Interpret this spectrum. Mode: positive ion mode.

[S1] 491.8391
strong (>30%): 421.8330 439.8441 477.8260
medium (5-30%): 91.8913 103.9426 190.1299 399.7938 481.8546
Likely inorganic or metal-containing ion. Retention time: 0.7 min.

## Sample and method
Mass spectrometer: Q Exactive
Sample metadata: run type: blank; method: Q Exactive
Dataset: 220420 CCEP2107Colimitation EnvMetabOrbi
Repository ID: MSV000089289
